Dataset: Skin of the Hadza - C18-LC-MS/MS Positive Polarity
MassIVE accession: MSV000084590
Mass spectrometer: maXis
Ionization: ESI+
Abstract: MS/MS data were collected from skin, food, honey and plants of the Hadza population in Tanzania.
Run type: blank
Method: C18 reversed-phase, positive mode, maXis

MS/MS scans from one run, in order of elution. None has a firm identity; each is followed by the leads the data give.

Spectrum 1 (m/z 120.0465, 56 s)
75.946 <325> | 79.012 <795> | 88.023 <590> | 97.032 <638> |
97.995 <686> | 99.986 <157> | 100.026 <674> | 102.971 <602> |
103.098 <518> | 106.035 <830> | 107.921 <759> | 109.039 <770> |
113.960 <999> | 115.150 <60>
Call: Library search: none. No formula scored well.

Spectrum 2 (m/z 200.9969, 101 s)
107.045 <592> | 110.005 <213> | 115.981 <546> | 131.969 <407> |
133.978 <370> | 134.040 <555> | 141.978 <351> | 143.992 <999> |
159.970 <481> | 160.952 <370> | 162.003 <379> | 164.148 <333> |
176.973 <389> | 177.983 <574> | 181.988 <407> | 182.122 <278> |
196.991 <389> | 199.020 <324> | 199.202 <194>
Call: Ion formula probably C6H5N2O4S+. Another ion of the same compound would help confirm this. Much of the strong signal is not assigned to this ion.

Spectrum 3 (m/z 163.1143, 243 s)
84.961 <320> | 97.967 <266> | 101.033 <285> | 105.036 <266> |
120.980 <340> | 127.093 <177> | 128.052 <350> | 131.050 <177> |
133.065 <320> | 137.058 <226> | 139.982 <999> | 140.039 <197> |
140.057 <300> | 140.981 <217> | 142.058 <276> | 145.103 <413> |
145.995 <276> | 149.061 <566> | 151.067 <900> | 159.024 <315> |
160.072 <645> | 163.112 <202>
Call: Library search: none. No formula scored well. Precursor loses H2O to 145.103, 2 H2O to 127.093.

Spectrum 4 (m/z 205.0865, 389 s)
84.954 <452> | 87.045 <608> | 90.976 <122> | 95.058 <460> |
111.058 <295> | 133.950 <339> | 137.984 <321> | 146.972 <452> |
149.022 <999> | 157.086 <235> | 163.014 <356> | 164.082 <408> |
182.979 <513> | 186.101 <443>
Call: Ion formula probably C12H13O3+. May be an in-source fragment. Much of the strong signal is not assigned to this ion.

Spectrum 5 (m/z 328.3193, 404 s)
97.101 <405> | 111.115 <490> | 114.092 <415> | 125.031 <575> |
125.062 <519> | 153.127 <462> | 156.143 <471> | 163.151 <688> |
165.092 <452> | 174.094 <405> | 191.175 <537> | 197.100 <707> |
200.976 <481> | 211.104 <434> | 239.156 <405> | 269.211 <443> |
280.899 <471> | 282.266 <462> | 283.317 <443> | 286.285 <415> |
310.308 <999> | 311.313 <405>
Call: Ion formula probably C20H42NO2+. A better scan would help confirm this. Much of the strong signal is not assigned to this ion.

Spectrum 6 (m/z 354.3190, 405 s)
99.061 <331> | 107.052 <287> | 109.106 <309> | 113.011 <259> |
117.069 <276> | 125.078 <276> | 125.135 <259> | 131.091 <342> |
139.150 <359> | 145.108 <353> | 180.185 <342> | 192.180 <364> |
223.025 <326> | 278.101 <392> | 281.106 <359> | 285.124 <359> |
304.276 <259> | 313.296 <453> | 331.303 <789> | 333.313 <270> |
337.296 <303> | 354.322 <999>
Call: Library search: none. No formula scored well. Small ions: 139.150 C10H19+.

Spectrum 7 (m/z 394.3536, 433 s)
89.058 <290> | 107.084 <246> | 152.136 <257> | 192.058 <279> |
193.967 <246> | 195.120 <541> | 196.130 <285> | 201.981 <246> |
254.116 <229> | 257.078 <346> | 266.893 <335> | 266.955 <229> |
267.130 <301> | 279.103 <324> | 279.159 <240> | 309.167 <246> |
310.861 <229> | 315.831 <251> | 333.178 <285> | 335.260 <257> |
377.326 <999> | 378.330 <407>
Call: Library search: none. No formula scored well. Precursor loses NH3 to 377.326.

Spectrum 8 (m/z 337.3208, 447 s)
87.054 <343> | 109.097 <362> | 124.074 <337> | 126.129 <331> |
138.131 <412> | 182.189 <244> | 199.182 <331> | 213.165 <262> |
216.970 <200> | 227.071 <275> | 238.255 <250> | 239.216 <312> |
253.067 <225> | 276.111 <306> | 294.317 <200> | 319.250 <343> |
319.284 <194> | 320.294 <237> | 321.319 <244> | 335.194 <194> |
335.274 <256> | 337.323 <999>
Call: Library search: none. No formula scored well. Precursor loses NH3 to 320.294, HNCO to 294.317. Small ions: 126.129 C8H16N+.
